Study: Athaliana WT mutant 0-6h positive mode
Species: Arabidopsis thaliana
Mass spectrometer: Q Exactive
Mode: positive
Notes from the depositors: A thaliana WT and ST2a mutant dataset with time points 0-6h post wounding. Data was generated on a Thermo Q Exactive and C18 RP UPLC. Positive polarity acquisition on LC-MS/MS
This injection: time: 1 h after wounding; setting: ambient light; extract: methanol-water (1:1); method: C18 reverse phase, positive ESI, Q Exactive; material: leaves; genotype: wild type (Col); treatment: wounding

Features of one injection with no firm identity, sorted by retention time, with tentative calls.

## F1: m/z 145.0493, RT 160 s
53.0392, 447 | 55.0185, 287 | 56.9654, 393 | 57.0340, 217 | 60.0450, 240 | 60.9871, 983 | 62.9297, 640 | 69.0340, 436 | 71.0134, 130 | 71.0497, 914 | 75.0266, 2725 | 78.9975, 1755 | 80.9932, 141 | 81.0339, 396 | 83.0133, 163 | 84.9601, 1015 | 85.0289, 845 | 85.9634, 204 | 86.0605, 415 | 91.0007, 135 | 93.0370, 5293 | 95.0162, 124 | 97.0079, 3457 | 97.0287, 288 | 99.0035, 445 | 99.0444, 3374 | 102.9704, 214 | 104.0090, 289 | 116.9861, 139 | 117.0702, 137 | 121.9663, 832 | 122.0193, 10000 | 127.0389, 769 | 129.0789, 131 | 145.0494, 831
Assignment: Composition C6H9O4+; not identified further. Much of the strong signal is not assigned to this ion.

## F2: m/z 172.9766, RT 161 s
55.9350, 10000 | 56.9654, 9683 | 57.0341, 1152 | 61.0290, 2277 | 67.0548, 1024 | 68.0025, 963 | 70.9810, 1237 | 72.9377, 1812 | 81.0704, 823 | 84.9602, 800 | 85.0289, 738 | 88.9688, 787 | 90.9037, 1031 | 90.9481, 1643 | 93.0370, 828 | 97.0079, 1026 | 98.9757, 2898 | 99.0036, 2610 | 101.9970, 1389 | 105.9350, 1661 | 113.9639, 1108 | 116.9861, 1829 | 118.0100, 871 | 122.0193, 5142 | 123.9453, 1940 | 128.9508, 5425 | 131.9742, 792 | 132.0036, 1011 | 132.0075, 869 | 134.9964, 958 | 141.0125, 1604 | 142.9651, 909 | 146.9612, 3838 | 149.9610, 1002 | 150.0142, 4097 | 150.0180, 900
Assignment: Likely iron adduct ion: FeC5H6N2Na+.

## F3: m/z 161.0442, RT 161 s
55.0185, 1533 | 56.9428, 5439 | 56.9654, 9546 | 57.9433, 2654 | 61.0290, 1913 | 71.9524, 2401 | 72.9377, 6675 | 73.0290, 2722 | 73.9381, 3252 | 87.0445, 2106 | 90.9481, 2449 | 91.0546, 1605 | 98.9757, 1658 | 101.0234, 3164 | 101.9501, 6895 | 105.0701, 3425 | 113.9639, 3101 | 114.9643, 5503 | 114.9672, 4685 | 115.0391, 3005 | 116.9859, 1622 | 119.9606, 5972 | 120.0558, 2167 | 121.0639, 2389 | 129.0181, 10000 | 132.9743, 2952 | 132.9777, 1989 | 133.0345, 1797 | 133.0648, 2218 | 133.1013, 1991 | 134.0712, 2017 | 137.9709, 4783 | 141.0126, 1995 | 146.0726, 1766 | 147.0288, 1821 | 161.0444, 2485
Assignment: Ion C6H9O5+, likely [M+H]+ of C6H8O5; structure open. Much of the strong signal is not assigned to this ion.

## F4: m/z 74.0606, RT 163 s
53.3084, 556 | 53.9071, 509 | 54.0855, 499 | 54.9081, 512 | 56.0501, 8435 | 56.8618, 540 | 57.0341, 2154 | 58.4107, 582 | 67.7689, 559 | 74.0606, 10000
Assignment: Tentative composition C3H8NO+.
Annotated peaks: 56.0501 C3H6N+ (loss of H2O) | 57.0341 C3H5O+ (loss of NH3) | 74.0606 C3H8NO+ (precursor)
Candidates for C3H7NO [M+H]+, with the chance of each: N-Methylacetamide, CNC(C)=O 7% | 3-methylaziridin-2-ol, CC1NC1O 6% | Aminoacetone, CC(=O)CN 4% | 1-(methylideneamino)ethanol, C=NC(C)O 4% | Acetone oxime, CC(C)=NO 3% | none of these 76%

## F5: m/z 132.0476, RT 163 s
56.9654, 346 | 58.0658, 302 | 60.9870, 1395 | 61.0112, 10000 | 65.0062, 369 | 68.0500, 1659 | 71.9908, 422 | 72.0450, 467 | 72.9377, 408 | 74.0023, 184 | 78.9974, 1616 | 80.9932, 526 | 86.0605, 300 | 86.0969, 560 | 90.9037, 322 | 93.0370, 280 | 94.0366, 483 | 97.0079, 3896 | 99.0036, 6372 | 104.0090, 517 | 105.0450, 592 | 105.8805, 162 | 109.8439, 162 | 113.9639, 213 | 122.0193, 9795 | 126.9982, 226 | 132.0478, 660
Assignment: Tentative composition C5H10NOS+. Much of the strong signal is not assigned to this ion.

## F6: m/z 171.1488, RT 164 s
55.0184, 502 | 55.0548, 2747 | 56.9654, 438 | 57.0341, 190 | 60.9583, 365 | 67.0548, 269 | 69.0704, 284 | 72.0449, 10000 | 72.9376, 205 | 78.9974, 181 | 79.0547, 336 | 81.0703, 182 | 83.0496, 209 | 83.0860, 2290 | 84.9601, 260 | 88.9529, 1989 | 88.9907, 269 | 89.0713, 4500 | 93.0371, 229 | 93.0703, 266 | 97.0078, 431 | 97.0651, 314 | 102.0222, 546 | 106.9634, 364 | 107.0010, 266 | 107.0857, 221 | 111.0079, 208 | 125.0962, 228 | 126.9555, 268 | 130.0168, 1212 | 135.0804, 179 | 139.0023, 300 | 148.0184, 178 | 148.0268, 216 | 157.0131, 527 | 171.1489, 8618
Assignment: Ion C9H19N2O+, likely [M+H]+ of C9H18N2O; structure open.
Annotated peaks: 55.0184 C3H3O+ | 55.0548 C4H7+ | 72.0449 C3H6NO+ (loss of C6H13N) | 83.0860 C6H11+ (loss of C3H8N2O) | 89.0713 C3H9N2O+ (loss of C6H10) | 171.1489 C9H19N2O+ (precursor)
Candidates for C9H18N2O [M+H]+, with the chance of each: 3-Cyclohexyl-1,1-dimethylurea, CN(C)C(=O)NC1CCCCC1 37% | none of these 63%

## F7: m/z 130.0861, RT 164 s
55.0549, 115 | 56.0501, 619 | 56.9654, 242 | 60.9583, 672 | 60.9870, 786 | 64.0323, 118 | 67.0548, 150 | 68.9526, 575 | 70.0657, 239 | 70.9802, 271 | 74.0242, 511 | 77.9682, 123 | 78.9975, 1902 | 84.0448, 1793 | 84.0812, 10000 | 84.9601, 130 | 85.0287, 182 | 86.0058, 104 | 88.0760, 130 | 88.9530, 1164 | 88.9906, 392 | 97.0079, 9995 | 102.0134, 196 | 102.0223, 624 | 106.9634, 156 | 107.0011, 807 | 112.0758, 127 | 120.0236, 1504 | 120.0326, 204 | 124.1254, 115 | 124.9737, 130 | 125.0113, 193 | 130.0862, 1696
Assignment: Composition C6H12NO2+; not identified further.

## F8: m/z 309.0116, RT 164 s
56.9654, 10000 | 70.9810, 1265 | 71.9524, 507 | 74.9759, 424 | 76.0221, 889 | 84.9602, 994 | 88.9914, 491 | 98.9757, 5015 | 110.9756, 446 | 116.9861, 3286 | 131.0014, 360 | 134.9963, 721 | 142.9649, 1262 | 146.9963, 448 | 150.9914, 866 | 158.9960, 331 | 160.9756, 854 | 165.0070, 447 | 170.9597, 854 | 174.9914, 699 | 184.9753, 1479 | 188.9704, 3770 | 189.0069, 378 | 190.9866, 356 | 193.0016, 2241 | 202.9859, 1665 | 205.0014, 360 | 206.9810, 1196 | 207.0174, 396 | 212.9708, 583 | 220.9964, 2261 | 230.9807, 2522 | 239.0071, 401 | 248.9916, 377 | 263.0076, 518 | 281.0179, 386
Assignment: Likely inorganic or metal-containing ion.

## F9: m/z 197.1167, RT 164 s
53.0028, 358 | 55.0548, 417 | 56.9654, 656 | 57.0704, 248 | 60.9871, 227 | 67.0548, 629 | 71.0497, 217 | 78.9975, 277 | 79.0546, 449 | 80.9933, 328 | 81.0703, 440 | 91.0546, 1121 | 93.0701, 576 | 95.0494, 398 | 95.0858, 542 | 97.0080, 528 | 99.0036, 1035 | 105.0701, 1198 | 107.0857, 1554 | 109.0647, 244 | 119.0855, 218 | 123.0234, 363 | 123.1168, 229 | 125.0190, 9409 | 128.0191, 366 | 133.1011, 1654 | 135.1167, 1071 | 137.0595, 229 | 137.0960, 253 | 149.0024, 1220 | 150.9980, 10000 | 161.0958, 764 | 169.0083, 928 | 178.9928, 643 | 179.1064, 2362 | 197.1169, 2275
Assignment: Ion C11H17O3+, likely [M+H]+ of C11H16O3; structure open. Much of the strong signal is not assigned to this ion.

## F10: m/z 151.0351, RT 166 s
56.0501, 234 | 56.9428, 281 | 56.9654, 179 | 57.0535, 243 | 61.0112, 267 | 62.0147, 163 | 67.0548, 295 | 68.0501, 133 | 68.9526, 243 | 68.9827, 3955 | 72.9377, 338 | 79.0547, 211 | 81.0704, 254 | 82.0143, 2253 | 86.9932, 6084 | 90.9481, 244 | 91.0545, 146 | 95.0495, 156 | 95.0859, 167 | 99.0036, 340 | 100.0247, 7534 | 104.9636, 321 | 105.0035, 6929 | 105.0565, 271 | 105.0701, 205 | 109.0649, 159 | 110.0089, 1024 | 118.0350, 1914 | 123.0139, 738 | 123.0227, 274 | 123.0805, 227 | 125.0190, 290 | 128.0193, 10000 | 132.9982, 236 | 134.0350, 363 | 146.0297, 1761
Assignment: Likely magnesium adduct ion: MgC5H7N2O2+.

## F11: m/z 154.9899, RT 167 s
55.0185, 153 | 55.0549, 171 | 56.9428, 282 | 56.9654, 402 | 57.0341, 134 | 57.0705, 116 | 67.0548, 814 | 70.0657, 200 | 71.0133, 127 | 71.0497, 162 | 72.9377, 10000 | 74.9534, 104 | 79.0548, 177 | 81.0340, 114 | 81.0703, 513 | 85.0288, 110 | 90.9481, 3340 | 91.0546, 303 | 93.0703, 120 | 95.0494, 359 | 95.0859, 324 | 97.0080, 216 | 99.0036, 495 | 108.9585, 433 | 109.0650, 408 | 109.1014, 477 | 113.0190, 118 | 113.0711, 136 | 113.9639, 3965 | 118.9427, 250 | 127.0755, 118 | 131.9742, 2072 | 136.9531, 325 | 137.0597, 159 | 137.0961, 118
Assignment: Likely iron adduct ion: FeC4H7N2O+.

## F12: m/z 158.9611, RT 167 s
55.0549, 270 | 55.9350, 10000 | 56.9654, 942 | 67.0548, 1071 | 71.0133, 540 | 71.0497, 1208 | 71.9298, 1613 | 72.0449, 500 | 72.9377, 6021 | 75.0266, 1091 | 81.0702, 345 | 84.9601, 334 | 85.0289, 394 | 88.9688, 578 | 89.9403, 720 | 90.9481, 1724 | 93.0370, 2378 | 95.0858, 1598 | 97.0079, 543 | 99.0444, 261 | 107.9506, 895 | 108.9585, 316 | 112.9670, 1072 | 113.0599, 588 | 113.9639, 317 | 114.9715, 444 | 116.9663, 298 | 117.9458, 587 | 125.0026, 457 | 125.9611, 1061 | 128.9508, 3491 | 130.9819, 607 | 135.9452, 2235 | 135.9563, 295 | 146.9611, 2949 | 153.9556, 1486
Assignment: Likely inorganic or metal-containing ion.

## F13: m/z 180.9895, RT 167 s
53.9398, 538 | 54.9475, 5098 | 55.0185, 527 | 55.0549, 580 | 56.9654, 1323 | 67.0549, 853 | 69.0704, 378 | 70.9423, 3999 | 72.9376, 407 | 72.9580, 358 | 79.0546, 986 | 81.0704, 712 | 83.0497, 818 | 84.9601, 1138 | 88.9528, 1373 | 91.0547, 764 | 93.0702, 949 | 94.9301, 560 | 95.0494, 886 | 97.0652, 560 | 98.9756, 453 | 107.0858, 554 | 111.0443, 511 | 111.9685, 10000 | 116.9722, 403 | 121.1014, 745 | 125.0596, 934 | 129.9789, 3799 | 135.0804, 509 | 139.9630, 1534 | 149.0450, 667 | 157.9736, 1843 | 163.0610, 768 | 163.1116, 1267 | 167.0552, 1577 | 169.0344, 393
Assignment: Fragments with one fitting formula: 55.0185 C3H3O+.

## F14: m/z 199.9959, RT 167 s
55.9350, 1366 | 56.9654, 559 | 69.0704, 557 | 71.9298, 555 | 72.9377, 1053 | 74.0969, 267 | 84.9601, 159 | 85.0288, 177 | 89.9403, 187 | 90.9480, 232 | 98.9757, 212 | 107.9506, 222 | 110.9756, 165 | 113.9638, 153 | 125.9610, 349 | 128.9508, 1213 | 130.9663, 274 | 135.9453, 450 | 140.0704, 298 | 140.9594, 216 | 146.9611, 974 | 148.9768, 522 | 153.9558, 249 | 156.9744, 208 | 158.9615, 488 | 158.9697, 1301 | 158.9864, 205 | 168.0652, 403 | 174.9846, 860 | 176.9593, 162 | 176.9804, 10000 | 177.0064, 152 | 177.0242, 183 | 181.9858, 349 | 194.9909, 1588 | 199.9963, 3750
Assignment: Likely inorganic or metal-containing ion.

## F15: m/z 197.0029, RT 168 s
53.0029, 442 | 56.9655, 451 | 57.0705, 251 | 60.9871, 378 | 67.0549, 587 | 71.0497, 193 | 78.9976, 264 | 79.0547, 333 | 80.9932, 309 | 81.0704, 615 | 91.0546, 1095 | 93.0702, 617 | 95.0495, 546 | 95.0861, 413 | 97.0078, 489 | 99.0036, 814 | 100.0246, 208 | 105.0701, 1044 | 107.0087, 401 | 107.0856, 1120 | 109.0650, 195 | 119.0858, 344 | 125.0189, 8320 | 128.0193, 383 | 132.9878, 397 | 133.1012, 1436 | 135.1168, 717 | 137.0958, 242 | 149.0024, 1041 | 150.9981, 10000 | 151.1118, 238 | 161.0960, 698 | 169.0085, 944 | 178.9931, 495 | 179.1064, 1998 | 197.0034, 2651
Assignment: Mass differences fit CH2O2 to 150.9981. Candidate ion formulas, none certain: C6H10ClO3S+ (score 0.16, explains 48%).

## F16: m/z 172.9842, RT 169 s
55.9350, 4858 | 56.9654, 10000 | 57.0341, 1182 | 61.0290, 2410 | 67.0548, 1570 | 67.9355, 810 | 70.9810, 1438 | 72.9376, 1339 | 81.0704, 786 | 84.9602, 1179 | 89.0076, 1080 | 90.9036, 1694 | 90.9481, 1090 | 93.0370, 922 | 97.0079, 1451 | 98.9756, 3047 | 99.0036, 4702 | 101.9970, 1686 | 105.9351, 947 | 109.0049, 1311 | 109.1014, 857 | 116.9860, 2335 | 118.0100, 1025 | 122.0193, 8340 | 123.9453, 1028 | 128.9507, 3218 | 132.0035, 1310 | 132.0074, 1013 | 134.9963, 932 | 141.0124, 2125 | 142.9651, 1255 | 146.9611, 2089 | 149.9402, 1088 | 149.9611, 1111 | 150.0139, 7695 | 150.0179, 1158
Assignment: Likely inorganic or metal-containing ion. A better scan would help confirm this.
